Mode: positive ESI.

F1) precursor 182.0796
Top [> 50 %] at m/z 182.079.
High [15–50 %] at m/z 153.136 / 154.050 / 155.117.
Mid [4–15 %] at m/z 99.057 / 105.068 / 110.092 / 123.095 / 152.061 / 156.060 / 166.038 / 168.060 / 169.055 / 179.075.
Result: Tentative composition C9H12NO3+. A better scan would help confirm this. Observed at 296 s.

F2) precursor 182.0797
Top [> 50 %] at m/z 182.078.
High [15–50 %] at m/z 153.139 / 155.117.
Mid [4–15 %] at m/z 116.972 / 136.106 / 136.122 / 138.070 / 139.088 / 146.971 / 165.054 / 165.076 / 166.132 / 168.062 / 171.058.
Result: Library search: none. No confident formula. Observed at 299 s.

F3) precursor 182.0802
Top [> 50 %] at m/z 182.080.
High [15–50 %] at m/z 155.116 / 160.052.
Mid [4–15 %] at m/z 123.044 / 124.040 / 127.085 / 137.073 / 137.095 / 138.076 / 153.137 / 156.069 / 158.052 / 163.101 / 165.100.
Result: Tentative composition C9H12NO3+. A better scan would help confirm this. Observed at 302 s.

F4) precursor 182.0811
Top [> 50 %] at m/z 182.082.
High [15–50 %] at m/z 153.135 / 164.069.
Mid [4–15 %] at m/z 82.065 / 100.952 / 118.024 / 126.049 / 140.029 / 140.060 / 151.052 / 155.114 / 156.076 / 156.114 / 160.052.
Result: Tentative composition C9H12NO3+. Observed at 303 s.

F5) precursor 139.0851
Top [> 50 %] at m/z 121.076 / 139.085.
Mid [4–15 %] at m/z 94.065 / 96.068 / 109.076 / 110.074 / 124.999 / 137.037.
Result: Tentative composition C7H11N2O+. A better scan would help confirm this. Observed at 303 s.
Ranked candidates for C7H10N2O [M+H]+: 2-(3-methylpyrazin-2-yl)ethanol, Cc1nccnc1CCO 0.19; 2-(6-methylpyrazin-2-yl)ethanol, Cc1cncc(CCO)n1 0.13; 2-(5-methylpyrazin-2-yl)ethanol, Cc1cnc(CCO)cn1 0.03; not listed 0.65

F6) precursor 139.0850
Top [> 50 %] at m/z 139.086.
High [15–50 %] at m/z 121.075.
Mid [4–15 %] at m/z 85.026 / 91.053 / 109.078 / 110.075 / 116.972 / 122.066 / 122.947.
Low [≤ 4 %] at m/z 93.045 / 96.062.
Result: Tentative composition C7H11N2O+. A better scan would help confirm this. Observed at 305 s.

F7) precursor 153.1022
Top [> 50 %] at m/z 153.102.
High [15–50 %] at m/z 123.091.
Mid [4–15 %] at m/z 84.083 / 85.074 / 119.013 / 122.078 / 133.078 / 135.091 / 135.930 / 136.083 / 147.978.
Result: C8H13N2O+; most likely C8H12N2O as [M+H]+. No structure assigned. Observed at 311 s.

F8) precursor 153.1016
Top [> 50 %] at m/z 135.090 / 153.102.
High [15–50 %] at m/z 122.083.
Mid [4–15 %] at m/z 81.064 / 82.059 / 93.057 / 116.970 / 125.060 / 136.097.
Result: C8H13N2O+; most likely C8H12N2O as [M+H]+. No structure assigned. Observed at 312 s.
Ranked candidates for C8H12N2O [M+H]+: 6-amino-4-imino-1,2,3,6a-tetrahydropentalen-3a-ol, N=C1C=C(N)C2CCCC12O 0.11; Cc1cc(N)c(CCO)cn1 (in silico) 0.07; (2,5-dimethyl-6-methylidene-1H-pyrazin-3-yl)methanol, C=C1NC(C)=C(CO)N=C1C 0.07; not listed 0.75

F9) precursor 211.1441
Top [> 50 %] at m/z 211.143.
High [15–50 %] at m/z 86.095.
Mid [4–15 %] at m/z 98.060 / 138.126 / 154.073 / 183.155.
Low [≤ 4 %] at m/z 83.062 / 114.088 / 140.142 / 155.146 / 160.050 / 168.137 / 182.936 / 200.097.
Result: C11H19N2O2+; most likely C11H18N2O2 as [M+H]+. No structure assigned. Class: Carboxylic acids and derivatives. Observed at 312 s.

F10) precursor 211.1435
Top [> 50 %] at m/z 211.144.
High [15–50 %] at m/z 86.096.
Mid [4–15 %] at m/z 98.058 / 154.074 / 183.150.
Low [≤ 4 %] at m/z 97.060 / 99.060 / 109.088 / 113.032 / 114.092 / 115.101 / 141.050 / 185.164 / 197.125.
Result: [M+H]+ of C11H18N2O2; a weak lead is Cyclo(proline-leucine), CC(C)CC1NC(=O)C2CCCN2C1=O or something close to it. Class: Carboxylic acids and derivatives. Observed at 313 s.
Ranked candidates for C11H18N2O2 [M+H]+: Cyclo(proline-leucine), CC(C)CC1NC(=O)C2CCCN2C1=O 0.57; CCCCC1NC(=O)C2CCCN2C1=O 0.03; not listed 0.40

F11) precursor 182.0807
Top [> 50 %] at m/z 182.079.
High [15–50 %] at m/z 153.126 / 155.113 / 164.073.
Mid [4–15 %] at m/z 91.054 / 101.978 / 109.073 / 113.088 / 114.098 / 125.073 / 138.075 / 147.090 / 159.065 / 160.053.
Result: Tentative composition C9H12NO3+. A better scan would help confirm this. Observed at 315 s.

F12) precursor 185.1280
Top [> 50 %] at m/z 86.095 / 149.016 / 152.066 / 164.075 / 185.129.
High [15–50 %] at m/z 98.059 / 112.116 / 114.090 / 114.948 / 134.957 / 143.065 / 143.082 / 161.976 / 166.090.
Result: Tentative composition C9H17N2O2+. Much of the strong signal is not assigned to this ion. Observed at 321 s.

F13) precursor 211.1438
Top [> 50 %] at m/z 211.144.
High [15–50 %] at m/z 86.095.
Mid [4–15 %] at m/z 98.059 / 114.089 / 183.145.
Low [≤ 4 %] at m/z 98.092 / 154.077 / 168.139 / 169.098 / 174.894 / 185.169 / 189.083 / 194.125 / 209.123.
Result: The ion is C11H19N2O2+. Observed at 323 s.

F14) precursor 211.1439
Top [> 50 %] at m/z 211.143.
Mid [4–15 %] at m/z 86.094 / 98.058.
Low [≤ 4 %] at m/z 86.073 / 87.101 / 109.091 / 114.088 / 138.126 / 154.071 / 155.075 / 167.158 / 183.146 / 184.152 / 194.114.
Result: The ion is C11H19N2O2+. Observed at 331 s.

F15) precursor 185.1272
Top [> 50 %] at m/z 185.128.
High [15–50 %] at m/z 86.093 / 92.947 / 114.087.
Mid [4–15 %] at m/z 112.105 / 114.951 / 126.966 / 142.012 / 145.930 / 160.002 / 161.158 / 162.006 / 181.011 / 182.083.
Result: Tentative composition C9H17N2O2+. A better scan would help confirm this. Much of the strong signal is not assigned to this ion. Observed at 333 s.

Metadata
Organism or sample type: Enterococcus faecalis
Instrument: maXis 4G
Extract: solid-phase extraction, methanol eluate
Material: culture supernatant
Medium: tryptic soy broth
Dataset: AMG Bloom Attack
Keywords: bacteria, cultures, bloom
